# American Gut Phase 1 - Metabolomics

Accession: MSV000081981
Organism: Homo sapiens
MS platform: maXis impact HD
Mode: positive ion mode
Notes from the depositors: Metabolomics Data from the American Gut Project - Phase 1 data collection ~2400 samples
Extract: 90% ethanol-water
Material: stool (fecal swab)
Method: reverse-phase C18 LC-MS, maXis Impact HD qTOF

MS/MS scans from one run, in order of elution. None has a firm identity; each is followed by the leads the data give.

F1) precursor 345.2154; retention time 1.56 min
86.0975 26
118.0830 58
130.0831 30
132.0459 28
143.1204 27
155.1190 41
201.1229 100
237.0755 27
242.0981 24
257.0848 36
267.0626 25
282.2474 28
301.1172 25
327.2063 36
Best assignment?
Unknown.

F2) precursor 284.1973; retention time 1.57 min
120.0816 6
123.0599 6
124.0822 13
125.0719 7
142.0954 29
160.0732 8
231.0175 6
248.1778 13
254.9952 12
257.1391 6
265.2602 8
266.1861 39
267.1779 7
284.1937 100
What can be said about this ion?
Ion formula probably C14H26N3O3+.

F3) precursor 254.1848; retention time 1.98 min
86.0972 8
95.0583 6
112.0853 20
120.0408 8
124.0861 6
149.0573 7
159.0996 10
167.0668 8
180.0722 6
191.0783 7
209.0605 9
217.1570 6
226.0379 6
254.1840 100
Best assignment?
Ion formula probably C13H24N3O2+. This scan alone may not settle the call.

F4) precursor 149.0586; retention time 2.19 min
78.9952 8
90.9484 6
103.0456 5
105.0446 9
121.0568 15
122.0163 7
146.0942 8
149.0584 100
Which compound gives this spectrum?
Ion formula probably C9H9O2+. This scan alone may not settle the call.

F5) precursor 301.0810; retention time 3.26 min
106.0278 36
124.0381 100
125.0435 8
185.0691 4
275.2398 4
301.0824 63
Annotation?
Tentative formulas, best first: C15H13N2O5+, score 0.42.

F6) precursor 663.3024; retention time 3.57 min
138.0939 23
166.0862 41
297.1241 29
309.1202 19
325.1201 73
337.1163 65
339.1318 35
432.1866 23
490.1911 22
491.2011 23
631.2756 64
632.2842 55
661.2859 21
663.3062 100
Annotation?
Losses from the precursor: CH4O to 631.2756.

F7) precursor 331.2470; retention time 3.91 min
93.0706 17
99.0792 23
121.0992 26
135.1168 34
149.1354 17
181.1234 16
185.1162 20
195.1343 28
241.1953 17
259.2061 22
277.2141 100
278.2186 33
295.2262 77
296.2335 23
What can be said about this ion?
Ion formula probably C18H35O5+.
Peaks: m/z 99.0792 C6H11O+ | m/z 135.1168 C10H15+ | m/z 185.1162 C10H17O3+ | m/z 241.1953 C18H25+ (H10O5 lost) | m/z 259.2061 C18H27O+ (H8O4 lost) | m/z 277.2141 C18H29O2+ (3 H2O lost) | m/z 295.2262 C18H31O3+ (2 H2O lost)

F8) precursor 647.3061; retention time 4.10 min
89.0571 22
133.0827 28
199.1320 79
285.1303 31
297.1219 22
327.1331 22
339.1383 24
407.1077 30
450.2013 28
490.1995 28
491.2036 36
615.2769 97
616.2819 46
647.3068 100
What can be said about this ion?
Losses from the precursor: CH4O to 615.2769.
